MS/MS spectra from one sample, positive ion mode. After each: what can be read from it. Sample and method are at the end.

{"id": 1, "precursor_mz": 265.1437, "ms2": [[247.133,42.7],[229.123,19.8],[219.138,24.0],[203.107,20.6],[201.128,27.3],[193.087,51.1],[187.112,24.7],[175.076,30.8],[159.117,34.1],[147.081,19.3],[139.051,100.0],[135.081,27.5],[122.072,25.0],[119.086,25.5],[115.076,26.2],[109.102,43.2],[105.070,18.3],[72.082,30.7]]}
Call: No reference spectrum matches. Formula: undetermined. Neutral losses: H2O to 247.133, CH2O2 to 219.138, CH2O2 + H2O to 201.128, C6H10O4 to 119.086. Fragments with one fitting formula: 159.117 C12H15+, 122.072 C6H8N3+, 119.086 C9H11+, 115.076 C6H11O2+, 109.102 C8H13+, 105.070 C8H9+, 72.082 C4H10N+. Observed at 662 s.

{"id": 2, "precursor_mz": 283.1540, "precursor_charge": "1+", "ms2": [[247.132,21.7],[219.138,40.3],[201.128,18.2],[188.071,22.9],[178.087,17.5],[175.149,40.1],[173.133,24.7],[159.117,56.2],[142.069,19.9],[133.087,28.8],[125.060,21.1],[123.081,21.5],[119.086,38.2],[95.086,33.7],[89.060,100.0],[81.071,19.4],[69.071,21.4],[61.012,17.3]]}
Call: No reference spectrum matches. Formula: undetermined. Neutral losses: 2 H2O to 247.132, CH2O2 + H2O to 219.138. Fragments with one fitting formula: 173.133 C13H17+, 159.117 C12H15+, 133.087 C6H13O3+, 125.060 C7H9O2+, 123.081 C8H11O+, 119.086 C9H11+, 95.086 C7H11+, 89.060 C4H9O2+, 81.071 C6H9+, 69.071 C5H9+. Often a marker: 133.087 (polyethylene glycol unit), 89.060 (polyethylene glycol unit); isomers are possible. Observed at 664 s.

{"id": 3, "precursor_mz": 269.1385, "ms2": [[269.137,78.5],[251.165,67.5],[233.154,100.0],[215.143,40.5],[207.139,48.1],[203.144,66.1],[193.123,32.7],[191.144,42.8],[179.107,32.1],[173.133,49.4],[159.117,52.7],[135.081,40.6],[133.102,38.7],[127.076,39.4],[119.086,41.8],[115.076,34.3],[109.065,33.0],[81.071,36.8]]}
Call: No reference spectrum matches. Formula: undetermined. Fragments with one fitting formula: 159.117 C12H15+, 133.102 C10H13+, 119.086 C9H11+, 115.076 C6H11O2+, 109.065 C7H9O+, 81.071 C6H9+. Observed at 664 s.

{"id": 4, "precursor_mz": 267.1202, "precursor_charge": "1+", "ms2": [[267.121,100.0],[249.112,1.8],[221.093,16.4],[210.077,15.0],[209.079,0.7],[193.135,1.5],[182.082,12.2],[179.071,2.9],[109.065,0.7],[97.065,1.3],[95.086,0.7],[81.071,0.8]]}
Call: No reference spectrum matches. Formula: undetermined. Fragments with one fitting formula: 97.065 C6H9O+. Observed at 674 s.

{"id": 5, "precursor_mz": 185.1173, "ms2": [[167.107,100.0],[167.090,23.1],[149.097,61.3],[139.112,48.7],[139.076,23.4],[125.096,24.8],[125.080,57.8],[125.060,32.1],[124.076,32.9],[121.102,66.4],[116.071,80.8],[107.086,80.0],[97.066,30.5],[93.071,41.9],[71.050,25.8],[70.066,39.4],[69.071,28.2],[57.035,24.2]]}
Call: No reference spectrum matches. Formula: undetermined. Neutral losses: H2O to 167.107, 2 H2O to 149.097, CH2O2 to 139.112, CH2O2 + H2O to 121.102. Fragments with one fitting formula: 125.060 C7H9O2+, 124.076 C7H10NO+, 121.102 C9H13+, 116.071 C5H10NO2+, 107.086 C8H11+, 97.066 C6H9O+, 93.071 C7H9+, 71.050 C4H7O+, 69.071 C5H9+, 57.035 C3H5O+. Observed at 676 s.

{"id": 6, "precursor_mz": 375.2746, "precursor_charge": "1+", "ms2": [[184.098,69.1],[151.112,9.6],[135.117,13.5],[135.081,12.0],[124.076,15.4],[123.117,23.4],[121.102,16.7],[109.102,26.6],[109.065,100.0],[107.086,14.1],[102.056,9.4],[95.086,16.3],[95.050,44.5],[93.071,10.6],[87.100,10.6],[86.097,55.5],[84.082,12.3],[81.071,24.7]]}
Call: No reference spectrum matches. Formula: undetermined. Fragments with one fitting formula: 135.117 C10H15+, 124.076 C7H10NO+, 123.117 C9H15+, 121.102 C9H13+, 109.102 C8H13+, 109.065 C7H9O+, 107.086 C8H11+, 102.056 C4H8NO2+, 95.086 C7H11+, 95.050 C6H7O+, 93.071 C7H9+, 86.097 C5H12N+, 84.082 C5H10N+, 81.071 C6H9+. Often a marker: 86.097 (leucine or isoleucine immonium); isomers are possible. Observed at 678 s.

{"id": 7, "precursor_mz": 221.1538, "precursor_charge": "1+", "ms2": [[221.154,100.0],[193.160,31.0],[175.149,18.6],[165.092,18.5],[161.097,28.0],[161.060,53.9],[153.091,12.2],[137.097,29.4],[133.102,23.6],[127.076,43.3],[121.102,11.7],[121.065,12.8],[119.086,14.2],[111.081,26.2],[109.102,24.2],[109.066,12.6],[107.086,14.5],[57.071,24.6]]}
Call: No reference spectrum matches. Formula: undetermined. Neutral losses: CO to 193.160, CH2O2 to 175.149, C4H8 to 165.092, C5H8 to 153.091. Fragments with one fitting formula: 133.102 C10H13+, 127.076 C7H11O2+, 121.102 C9H13+, 121.065 C8H9O+, 119.086 C9H11+, 111.081 C7H11O+, 109.102 C8H13+, 109.066 C7H9O+, 107.086 C8H11+, 57.071 C4H9+. Observed at 681 s.

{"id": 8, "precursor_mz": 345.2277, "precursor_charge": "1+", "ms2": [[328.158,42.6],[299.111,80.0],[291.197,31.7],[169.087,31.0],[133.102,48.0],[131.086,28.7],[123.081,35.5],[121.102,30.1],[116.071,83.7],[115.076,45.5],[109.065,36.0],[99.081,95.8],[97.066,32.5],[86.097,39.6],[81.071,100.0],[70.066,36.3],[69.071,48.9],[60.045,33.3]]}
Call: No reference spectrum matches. Formula: undetermined. Neutral losses: 3 H2O to 291.197. Fragments with one fitting formula: 133.102 C10H13+, 131.086 C10H11+, 123.081 C8H11O+, 121.102 C9H13+, 116.071 C5H10NO2+, 115.076 C6H11O2+, 109.065 C7H9O+, 99.081 C6H11O+, 97.066 C6H9O+, 86.097 C5H12N+, 81.071 C6H9+, 70.066 C4H8N+, 69.071 C5H9+, 60.045 C2H6NO+. Often a marker: 86.097 (leucine or isoleucine immonium), 70.066 (proline immonium); isomers are possible. Observed at 691 s.

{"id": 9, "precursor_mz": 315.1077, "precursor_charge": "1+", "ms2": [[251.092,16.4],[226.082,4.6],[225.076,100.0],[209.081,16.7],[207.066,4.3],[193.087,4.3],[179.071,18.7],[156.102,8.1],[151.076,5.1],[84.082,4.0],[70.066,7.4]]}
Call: Tentative composition C14H19O8+. Observed at 694 s.
Annotated peaks: 151.076 = C9H11O2+; 179.071 = C10H11O3+; 193.087 = C11H13O3+; 207.066 = C11H11O4+; 209.081 = C11H13O4+; 225.076 = C11H13O5+; 251.092 = C13H15O5+

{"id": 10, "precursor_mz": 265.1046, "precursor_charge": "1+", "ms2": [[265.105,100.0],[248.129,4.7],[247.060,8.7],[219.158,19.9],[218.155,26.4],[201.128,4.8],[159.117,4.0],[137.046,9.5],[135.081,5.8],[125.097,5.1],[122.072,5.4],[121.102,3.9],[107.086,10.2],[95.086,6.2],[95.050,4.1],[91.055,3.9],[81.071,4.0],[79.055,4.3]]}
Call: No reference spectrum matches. Formula: undetermined. Fragments with one fitting formula: 125.097 C8H13O+, 122.072 C6H8N3+, 121.102 C9H13+, 107.086 C8H11+, 95.086 C7H11+, 95.050 C6H7O+, 91.055 C7H7+, 81.071 C6H9+, 79.055 C6H7+. Observed at 696 s.

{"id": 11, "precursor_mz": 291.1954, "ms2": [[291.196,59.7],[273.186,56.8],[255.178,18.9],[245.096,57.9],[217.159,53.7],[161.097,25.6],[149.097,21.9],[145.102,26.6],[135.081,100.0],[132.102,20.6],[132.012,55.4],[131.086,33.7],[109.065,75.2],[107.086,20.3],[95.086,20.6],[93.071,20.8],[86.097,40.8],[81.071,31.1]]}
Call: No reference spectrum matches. Formula: undetermined. Neutral losses: H2O to 273.186. Fragments with one fitting formula: 145.102 C11H13+, 131.086 C10H11+, 109.065 C7H9O+, 107.086 C8H11+, 95.086 C7H11+, 93.071 C7H9+, 86.097 C5H12N+, 81.071 C6H9+. Often a marker: 86.097 (leucine or isoleucine immonium); isomers are possible. Observed at 697 s.

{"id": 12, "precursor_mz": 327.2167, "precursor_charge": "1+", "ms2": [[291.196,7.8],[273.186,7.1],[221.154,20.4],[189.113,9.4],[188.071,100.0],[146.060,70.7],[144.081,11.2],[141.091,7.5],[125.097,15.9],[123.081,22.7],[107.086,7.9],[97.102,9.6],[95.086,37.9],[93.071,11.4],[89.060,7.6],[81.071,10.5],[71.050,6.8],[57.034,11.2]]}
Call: Composition C18H31O5+; not identified further. This scan alone may not settle the call. Some main peaks are unassigned, so the spectrum may be mixed. Observed at 698 s.

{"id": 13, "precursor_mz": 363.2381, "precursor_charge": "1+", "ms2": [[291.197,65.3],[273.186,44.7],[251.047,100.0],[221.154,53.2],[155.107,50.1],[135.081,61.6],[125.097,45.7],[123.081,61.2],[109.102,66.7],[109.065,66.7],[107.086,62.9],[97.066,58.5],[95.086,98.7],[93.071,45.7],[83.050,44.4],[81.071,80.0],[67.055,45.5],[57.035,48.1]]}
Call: Likely formula C18H34O7 ([M+H]+, ion C18H35O7+). This scan alone may not settle the call. Observed at 699 s.
Annotated peaks: 57.035 = C3H5O+; 67.055 = C5H7+; 81.071 = C6H9+; 83.050 = C5H7O+; 93.071 = C7H9+; 95.086 = C7H11+; 97.066 = C6H9O+; 107.086 = C8H11+; 109.065 = C7H9O+; 109.102 = C8H13+; 123.081 = C8H11O+; 125.097 = C8H13O+; 135.081 = C9H11O+; 155.107 = C9H15O2+; 273.186 = C18H25O2+; 291.197 = C18H27O3+

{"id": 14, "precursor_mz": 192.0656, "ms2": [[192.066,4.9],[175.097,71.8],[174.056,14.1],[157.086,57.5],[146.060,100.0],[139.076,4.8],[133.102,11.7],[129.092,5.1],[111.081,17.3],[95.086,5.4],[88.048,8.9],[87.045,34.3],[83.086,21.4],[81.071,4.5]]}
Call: Likely formula C10H9NO3 ([M+H]+, ion C10H10NO3+). Some main peaks are unassigned, so the spectrum may be mixed. Observed at 700 s.

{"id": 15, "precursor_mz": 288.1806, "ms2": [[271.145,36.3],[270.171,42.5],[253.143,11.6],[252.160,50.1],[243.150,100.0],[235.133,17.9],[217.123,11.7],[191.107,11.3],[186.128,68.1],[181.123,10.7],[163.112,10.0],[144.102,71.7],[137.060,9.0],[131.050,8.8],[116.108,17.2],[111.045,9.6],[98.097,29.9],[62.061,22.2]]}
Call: Likely formula C14H25NO5 ([M+H]+, ion C14H26NO5+). Observed at 700 s.
Annotated peaks: 62.061 = C2H8NO+; 98.097 = C6H12N+; 111.045 = C6H7O2+; 116.108 = C6H14NO+; 131.050 = C9H7O+; 137.060 = C8H9O2+; 144.102 = C7H14NO2+; 163.112 = C11H15O+; 181.123 = C11H17O2+; 186.128 = C13H16N+; 191.107 = C12H15O2+; 217.123 = C14H17O2+; 252.160 = C14H22NO3+; 270.171 = C14H24NO4+
Ranked candidates for C14H25NO5 [M+H]+: O=C(O)CCCCCCCC(=O)CCC(=O)NCCO (16%); other (84%)

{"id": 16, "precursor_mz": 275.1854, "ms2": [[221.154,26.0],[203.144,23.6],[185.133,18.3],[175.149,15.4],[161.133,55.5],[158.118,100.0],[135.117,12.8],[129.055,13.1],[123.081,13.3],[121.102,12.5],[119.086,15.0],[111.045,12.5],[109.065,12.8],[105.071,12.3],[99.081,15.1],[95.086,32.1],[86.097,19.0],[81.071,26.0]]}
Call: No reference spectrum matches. Formula: undetermined. Neutral losses: 3 H2O to 221.154. Fragments with one fitting formula: 129.055 C6H9O3+, 121.102 C9H13+, 119.086 C9H11+, 105.071 C8H9+, 99.081 C6H11O+, 95.086 C7H11+, 86.097 C5H12N+, 81.071 C6H9+. Often a marker: 86.097 (leucine or isoleucine immonium); isomers are possible. Observed at 702 s.

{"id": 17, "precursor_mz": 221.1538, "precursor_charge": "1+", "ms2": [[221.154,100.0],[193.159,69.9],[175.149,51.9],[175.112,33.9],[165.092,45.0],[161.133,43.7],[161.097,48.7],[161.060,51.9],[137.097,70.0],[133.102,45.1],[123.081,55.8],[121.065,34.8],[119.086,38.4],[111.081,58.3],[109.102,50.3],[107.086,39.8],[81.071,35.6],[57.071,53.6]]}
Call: Possibly a dimer of the ion at 111.081. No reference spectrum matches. Formula: undetermined. Neutral losses: CO to 193.159, CH2O2 to 175.149, C4H8 to 165.092, C2H4O2 to 161.133. Fragments with one fitting formula: 161.133 C12H17+, 133.102 C10H13+, 123.081 C8H11O+, 121.065 C8H9O+, 119.086 C9H11+, 111.081 C7H11O+, 109.102 C8H13+, 107.086 C8H11+, 81.071 C6H9+, 57.071 C4H9+. Observed at 702 s.

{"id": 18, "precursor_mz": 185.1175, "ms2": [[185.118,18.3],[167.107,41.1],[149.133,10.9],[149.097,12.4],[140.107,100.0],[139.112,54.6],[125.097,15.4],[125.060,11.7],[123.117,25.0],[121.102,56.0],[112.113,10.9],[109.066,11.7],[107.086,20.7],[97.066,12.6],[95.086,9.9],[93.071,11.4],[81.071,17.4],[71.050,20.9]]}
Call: Likely formula C10H16O3 ([M+H]+, ion C10H17O3+). Observed at 709 s.
Annotated peaks: 71.050 = C4H7O+; 81.071 = C6H9+; 93.071 = C7H9+; 95.086 = C7H11+; 97.066 = C6H9O+; 107.086 = C8H11+; 109.066 = C7H9O+; 121.102 = C9H13+; 123.117 = C9H15+; 125.060 = C7H9O2+; 125.097 = C8H13O+; 139.112 = C9H15O+; 149.097 = C10H13O+; 167.107 = C10H15O2+; 185.118 = C10H17O3+ precursor

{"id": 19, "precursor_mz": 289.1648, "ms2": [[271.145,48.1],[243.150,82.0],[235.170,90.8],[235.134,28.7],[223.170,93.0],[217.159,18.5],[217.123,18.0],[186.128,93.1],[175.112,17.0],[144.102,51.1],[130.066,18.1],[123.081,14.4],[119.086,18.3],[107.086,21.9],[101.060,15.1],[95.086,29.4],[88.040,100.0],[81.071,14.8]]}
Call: Tentative composition C14H25O6+. This scan alone may not settle the call. Some main peaks are unassigned, so the spectrum may be mixed. Observed at 710 s.

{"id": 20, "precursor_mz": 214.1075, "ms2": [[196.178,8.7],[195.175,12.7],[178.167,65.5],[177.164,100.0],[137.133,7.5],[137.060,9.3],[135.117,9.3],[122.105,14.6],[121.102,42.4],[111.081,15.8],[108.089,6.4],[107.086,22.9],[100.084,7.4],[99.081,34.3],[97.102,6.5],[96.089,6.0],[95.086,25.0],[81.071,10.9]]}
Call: Tentative composition C10H16NO4+. This ion alone may not settle the call. Some main peaks are unassigned, so the spectrum may be mixed. Observed at 714 s.

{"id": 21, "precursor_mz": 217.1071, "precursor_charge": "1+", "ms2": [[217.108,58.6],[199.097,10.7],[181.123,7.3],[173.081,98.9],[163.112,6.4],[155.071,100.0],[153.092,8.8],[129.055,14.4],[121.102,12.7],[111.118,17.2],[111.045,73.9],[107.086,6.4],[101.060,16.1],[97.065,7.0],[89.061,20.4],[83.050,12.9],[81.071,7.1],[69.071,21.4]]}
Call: Likely formula C10H16O5 ([M+H]+, ion C10H17O5+). Observed at 715 s.
Annotated peaks: 69.071 = C5H9+; 81.071 = C6H9+; 83.050 = C5H7O+; 89.061 = C4H9O2+; 97.065 = C6H9O+; 101.060 = C5H9O2+; 107.086 = C8H11+; 111.045 = C6H7O2+; 111.118 = C8H15+; 121.102 = C9H13+; 129.055 = C6H9O3+; 153.092 = C9H13O2+; 155.071 = C8H11O3+; 173.081 = C8H13O4+; 199.097 = C10H15O4+; 217.108 = C10H17O5+ precursor
Ranked candidates: Lactone G (AA-DEG), O=C1CCCCC(=O)OCCOCCO1 as [M+H]+ (29%); bis(2-hydroxyethyl) hexanedioate, O=C(CCCCC(=O)OCCO)OCCO as [M+H-H2O]+ (5%); other (66%)

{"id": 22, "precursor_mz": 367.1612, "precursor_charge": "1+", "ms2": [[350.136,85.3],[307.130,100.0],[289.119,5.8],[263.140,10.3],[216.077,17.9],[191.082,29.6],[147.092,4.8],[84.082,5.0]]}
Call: Likely formula C16H19N3O6 ([M+NH4]+, ion C16H23N4O6+). Observed at 716 s.
Annotated peaks: 84.082 = C5H10N+; 147.092 = C9H11N2+; 191.082 = C10H11N2O2+; 216.077 = C11H10N3O2+; 263.140 = C14H19N2O3+; 289.119 = C15H17N2O4+; 307.130 = C15H19N2O5+; 350.136 = C16H20N3O6+

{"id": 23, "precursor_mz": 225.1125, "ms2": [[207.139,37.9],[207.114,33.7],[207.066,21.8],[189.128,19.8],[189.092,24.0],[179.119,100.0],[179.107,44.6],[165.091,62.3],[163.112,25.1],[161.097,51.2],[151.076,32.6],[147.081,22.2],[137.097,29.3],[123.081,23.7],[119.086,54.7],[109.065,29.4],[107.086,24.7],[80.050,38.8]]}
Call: Composition C12H17O4+; not identified further. Observed at 719 s.
Annotated peaks: 107.086 = C8H11+; 109.065 = C7H9O+; 119.086 = C9H11+; 123.081 = C8H11O+; 137.097 = C9H13O+; 147.081 = C10H11O+; 151.076 = C9H11O2+; 161.097 = C11H13O+; 163.112 = C11H15O+; 165.091 = C10H13O2+; 179.107 = C11H15O2+; 189.092 = C12H13O2+

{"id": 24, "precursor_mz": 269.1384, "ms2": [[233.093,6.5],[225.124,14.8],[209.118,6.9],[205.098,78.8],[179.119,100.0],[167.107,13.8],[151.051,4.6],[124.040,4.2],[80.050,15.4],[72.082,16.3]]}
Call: Composition C14H21O5+; not identified further. This scan alone may not settle the call. Some main peaks are unassigned, so the spectrum may be mixed. Observed at 722 s.

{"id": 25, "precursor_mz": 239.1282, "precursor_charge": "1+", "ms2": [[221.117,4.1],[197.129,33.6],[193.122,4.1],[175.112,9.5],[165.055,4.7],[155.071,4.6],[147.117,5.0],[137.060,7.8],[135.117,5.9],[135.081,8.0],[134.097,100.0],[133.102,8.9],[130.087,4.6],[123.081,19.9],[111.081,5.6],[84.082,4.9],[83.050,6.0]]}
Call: Composition C13H19O4+; not identified further. Some main peaks are unassigned, so the spectrum may be mixed. Observed at 728 s.

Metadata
Organism: Mus musculus
Instrument: Q-Exactive
Study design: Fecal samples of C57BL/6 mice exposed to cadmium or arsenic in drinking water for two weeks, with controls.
Method: nanoLC Q-Exactive positive DDA
Time: 2 weeks exposure
Material: feces
Medium: drinking water
Strain: C57BL/6
Study: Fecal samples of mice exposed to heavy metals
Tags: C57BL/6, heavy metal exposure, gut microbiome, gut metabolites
